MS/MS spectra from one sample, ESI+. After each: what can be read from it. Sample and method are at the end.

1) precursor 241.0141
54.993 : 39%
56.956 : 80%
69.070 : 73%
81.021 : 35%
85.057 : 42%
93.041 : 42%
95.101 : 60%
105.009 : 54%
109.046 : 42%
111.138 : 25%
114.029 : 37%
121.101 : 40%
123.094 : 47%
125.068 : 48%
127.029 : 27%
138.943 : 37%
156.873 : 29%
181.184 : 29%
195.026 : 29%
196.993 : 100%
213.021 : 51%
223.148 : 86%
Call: No confident match or formula. Retention time: 2.5 min.

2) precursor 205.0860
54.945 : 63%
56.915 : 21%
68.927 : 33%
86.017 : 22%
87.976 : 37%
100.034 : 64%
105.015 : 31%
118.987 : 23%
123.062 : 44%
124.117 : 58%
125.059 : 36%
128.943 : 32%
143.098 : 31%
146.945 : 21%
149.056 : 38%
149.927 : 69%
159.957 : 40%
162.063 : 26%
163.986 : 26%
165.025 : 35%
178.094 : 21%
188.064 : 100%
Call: Tentative composition C12H13O3+. A better scan would help confirm this. Some main peaks are unassigned, so the spectrum may be mixed. Retention time: 2.5 min.

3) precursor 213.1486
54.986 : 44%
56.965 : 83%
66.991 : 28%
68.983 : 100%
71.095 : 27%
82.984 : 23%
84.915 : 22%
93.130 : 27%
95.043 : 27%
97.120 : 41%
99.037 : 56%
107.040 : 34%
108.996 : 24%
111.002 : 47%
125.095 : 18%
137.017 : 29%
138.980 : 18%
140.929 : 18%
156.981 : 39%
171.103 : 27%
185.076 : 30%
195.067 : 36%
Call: Tentative composition C12H21O3+. Some main peaks are unassigned, so the spectrum may be mixed. Retention time: 2.5 min.

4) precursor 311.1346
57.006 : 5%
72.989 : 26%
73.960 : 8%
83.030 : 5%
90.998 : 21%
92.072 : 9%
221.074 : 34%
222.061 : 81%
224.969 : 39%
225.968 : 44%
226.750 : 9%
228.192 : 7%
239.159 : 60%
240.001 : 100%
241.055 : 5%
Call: Reads as siloxane background ion. A better scan would help confirm this. Estimated probability 0.93. Retention time: 2.5 min.

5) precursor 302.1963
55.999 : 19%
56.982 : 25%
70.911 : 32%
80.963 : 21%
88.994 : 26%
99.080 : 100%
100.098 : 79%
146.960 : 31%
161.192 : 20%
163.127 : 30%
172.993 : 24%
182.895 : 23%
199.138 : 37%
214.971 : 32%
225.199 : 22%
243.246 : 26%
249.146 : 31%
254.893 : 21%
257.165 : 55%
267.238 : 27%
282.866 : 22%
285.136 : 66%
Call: Likely formula C15H27NO5 ([M+H]+, ion C15H28NO5+). Some main peaks are unassigned, so the spectrum may be mixed. Retention time: 2.5 min.

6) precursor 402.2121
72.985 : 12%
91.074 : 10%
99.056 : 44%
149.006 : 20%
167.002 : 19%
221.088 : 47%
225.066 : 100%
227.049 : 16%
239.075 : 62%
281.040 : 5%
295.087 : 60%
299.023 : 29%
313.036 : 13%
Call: Reads as siloxane background ion. A better scan would help confirm this. Estimated probability 0.93. Retention time: 2.5 min.

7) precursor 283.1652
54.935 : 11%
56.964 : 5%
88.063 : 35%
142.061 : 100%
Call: Tentative composition C14H23N2O4+. A better scan would help confirm this. Estimated probability 0.73. Retention time: 2.5 min.
Structure candidates for C7H11NO2 [2M+H]+, most likely first: 1-morpholin-4-ylprop-2-en-1-one, C=CC(=O)N1CCOCC1 (24%) | something else (76%)

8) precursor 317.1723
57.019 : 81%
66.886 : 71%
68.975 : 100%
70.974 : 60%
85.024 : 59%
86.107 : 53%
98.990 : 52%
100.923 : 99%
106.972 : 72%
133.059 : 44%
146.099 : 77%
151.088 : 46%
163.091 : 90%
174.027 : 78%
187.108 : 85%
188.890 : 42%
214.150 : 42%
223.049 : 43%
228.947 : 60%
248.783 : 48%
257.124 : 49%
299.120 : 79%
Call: Tentative composition C17H26NaO4+. Retention time: 2.5 min.

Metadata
Species: Homo sapiens
Instrument: Orbitrap Eclipse
Study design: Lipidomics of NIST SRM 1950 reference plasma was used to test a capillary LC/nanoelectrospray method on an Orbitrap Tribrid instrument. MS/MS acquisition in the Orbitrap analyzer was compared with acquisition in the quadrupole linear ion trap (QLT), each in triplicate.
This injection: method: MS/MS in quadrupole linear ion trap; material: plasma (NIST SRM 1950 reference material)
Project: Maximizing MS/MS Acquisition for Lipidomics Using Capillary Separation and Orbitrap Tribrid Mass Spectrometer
Keywords: lipidomics, nanoLC, tribrid instrument
Repository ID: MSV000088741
